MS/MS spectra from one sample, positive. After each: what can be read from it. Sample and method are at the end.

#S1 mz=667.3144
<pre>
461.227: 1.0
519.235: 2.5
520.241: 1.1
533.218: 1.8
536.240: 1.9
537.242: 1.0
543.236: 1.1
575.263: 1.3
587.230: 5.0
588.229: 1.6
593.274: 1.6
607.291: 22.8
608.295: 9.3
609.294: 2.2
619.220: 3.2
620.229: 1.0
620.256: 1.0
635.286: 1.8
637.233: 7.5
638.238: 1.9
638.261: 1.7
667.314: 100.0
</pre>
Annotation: Losses from the precursor: C2H4O2 to 607.291. Best ion formula, uncertain: C38H43N4O7+. RT = 231 s

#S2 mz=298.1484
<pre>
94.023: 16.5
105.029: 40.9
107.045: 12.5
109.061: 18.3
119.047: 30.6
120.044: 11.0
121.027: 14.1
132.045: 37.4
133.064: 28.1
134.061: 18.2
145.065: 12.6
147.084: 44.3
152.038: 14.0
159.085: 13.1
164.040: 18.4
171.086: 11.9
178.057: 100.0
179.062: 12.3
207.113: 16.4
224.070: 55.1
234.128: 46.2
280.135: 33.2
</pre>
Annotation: No confident formula. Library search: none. RT = 132 s

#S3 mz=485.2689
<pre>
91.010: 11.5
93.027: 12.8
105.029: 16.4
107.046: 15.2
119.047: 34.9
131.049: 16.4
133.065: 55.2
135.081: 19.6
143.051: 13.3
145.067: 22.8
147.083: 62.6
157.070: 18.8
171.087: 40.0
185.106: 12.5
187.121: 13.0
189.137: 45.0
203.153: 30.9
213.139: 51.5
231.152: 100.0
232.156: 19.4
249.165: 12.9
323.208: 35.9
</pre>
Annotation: Fragments with one fitting formula: 135.081 C9H11O+, 131.049 C9H7O+. No confident formula. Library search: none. RT = 172 s

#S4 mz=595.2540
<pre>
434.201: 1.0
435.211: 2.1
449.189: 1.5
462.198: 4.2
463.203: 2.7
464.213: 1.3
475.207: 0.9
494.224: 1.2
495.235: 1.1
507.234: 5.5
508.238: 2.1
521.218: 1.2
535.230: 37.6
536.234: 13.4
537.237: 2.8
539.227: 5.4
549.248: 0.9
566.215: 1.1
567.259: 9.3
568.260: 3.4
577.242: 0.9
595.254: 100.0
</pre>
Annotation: Losses from the precursor: CO to 567.259, C2H4O2 to 535.230. Candidate ion formulas, none certain: C32H34F3N4O4+ 0.10. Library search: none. RT = 223 s

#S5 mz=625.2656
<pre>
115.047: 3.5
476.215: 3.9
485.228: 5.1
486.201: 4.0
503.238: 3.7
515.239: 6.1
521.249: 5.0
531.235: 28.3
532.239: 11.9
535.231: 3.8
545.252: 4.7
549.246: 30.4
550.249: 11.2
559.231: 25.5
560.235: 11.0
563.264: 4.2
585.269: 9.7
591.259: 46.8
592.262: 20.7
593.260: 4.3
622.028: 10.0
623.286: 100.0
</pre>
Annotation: Best ion formula, uncertain: C35H37N4O7+. This scan alone may not settle the call. RT = 238 s

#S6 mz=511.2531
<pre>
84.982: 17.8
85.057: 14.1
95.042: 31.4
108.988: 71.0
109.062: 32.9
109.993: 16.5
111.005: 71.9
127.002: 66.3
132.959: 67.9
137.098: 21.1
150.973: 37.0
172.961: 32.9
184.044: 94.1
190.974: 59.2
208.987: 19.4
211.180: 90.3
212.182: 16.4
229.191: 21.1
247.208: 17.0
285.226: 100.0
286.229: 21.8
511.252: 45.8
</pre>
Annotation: No confident formula. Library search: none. RT = 207 s

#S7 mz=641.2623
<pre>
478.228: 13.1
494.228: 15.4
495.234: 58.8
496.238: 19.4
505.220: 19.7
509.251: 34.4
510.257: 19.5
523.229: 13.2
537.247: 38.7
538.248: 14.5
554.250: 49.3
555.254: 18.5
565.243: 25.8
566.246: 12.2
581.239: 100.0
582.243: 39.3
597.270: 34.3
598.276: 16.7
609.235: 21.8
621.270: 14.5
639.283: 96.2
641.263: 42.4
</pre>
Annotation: Losses from the precursor: CH4O to 609.235, CO2 to 597.270, C2H4O2 to 581.239. Best ion formula, uncertain: C35H37N4O8+. RT = 234 s

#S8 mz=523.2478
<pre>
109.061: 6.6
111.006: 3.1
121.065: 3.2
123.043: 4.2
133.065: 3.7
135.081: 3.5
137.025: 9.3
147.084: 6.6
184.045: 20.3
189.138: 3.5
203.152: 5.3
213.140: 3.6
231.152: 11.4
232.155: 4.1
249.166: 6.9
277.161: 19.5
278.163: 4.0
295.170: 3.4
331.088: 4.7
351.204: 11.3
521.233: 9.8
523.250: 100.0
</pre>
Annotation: Fragments with one fitting formula: 121.065 C8H9O+. No confident formula. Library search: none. RT = 170 s

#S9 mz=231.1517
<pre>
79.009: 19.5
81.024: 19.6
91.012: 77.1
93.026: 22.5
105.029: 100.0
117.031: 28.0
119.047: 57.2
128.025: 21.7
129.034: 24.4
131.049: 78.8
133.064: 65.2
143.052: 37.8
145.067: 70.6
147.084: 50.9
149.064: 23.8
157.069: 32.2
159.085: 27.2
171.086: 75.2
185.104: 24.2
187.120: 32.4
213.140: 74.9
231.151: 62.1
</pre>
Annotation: Losses from the precursor: H2O to 213.140. No confident formula. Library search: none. RT = 187 s

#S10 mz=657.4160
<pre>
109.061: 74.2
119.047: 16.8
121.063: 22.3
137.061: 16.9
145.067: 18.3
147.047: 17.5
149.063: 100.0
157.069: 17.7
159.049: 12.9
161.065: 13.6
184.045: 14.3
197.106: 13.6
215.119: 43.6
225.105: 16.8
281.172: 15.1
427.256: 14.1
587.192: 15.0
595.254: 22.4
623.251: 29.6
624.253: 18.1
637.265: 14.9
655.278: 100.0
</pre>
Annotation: No confident formula. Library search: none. RT = 209 s

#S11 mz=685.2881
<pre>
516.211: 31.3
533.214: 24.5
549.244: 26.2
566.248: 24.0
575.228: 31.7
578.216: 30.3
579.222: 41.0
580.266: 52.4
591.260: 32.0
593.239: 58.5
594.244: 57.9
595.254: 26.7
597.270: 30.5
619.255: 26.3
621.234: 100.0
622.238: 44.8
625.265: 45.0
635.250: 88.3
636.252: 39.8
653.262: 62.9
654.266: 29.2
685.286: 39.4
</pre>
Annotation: Losses from the precursor: CH4O to 653.262, C2H4O2 to 625.265. Likely formula C37H40N4O9 ([M+H]+, ion C37H41N4O9+). This scan alone may not settle the call. RT = 226 s

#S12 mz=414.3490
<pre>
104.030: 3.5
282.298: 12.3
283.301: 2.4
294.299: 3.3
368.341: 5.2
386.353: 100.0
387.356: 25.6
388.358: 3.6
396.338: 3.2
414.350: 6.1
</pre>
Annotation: Losses from the precursor: CO to 386.353. Candidate ion formulas, none certain: C26H44N3O+ 0.72. If right, neutral C26H43N3O, [M+H]+. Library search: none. RT = 242 s

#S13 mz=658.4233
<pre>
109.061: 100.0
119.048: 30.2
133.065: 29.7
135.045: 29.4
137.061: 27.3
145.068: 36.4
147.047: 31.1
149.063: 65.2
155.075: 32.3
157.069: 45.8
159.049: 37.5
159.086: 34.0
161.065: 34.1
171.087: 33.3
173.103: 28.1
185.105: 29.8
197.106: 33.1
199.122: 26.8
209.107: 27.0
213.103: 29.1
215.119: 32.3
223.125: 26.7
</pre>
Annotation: Fragments with one fitting formula: 173.103 C6H13N4O2+, 171.087 C6H11N4O2+. No confident formula. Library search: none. RT = 241 s

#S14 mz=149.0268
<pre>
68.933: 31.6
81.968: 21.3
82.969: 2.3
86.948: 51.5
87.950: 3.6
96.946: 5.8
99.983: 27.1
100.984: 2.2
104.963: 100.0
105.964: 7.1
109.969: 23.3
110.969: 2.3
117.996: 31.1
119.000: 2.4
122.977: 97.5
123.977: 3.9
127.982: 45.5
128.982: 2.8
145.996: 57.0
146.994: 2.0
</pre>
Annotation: Likely inorganic or metal-containing ion. RT = 13 s

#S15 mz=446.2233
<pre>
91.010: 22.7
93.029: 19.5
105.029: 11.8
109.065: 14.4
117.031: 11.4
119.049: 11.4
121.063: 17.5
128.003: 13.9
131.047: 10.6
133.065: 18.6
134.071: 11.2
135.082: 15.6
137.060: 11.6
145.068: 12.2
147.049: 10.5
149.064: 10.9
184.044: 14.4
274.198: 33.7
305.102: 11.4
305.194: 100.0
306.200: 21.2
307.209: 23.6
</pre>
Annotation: Fragments with one fitting formula: 134.071 C7H8N3+, 109.065 C7H9O+. No confident formula. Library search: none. RT = 181 s

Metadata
Sample origin: Pseudo-nitzschia multistriata
Instrument: impact HD
Preparation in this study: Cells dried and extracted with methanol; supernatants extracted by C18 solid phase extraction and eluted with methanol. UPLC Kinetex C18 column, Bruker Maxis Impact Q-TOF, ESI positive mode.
Material: cells (endometabolome)
Title: Pseudo-nitzschia multistriata
